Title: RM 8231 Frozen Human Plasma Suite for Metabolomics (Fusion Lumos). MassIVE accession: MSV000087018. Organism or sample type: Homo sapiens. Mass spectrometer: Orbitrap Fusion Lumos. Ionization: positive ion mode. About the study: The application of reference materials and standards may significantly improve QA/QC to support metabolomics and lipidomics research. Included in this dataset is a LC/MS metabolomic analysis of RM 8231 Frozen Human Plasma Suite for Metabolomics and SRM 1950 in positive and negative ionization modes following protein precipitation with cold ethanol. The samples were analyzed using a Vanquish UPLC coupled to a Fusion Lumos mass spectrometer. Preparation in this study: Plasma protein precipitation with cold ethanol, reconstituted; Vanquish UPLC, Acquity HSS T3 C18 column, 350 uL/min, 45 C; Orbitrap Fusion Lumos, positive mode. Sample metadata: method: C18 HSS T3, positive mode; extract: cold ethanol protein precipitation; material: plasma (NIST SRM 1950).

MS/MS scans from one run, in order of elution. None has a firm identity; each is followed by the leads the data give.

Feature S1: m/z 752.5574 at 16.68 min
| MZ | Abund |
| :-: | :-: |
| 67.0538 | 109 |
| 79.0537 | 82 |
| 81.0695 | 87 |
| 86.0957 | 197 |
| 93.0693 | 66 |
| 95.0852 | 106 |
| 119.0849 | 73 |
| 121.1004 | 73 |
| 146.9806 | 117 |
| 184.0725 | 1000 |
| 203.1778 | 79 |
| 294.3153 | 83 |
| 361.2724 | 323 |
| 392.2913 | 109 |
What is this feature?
Tentative composition C43H79NO7P+.

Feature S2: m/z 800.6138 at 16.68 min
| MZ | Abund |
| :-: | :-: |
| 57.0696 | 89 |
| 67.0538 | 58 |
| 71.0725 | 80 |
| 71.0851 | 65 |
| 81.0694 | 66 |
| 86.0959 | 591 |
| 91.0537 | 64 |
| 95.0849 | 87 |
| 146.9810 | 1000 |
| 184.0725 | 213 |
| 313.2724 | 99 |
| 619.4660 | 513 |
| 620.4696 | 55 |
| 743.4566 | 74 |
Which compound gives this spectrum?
Tentative composition C45H87NO8P+. Likely class: Glycerophospholipids. Confidence 0.89.

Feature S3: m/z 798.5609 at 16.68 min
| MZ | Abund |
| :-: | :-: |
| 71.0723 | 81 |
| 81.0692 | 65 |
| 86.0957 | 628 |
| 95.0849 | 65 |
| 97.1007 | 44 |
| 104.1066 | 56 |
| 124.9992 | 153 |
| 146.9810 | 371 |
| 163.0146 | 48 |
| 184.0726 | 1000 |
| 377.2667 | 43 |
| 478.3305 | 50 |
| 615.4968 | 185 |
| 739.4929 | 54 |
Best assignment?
Small ions: 95.0849 C7H11+, 86.0957 C5H12N+, 81.0692 C6H9+.

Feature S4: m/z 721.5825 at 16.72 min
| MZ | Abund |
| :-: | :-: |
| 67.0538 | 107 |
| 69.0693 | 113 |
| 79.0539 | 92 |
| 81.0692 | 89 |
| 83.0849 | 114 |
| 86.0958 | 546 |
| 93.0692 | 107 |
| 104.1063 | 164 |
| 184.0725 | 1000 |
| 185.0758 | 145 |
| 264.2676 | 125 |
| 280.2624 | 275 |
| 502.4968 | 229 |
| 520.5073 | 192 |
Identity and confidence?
A weak lead: PC O-31:1, C39H78NO7P, [M+NH4]+. Confidence 0.64.

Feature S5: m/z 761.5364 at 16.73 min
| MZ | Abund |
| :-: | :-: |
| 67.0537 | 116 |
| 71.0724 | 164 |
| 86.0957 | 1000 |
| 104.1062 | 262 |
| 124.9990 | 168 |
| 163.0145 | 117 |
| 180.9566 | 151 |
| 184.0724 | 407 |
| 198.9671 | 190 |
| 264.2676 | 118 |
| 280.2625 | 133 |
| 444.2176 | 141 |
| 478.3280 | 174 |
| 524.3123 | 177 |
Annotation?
Small ions: 104.1062 C5H14NO+, 86.0957 C5H12N+, 67.0537 C5H7+. Often a marker: 104.1062 (choline); isomers are possible.

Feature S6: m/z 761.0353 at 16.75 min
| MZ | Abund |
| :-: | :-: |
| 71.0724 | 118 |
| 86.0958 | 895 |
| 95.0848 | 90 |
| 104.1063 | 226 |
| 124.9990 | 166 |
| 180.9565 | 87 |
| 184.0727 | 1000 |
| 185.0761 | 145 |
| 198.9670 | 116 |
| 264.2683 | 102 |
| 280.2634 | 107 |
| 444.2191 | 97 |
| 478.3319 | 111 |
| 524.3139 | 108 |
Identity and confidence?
Small ions: 104.1063 C5H14NO+, 95.0848 C7H11+, 86.0958 C5H12N+. Often a marker: 104.1063 (choline); isomers are possible.

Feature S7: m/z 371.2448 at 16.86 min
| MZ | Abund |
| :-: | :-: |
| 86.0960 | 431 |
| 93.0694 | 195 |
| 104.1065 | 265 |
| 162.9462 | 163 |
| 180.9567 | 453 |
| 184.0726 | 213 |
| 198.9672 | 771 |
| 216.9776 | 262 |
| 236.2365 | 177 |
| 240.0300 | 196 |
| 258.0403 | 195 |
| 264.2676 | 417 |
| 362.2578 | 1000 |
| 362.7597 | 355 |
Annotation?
Small ions: 104.1065 C5H14NO+, 93.0694 C7H9+, 86.0960 C5H12N+. Often a marker: 104.1065 (choline); isomers are possible.

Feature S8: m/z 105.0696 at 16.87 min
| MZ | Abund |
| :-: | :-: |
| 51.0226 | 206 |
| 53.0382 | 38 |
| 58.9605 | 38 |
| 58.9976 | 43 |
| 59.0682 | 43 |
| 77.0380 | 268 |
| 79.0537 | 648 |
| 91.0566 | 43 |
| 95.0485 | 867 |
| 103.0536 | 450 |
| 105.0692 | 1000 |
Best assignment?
Losses from the precursor: C2H4 to 77.0380. The ion is C8H9+. Possibly formed in the source.
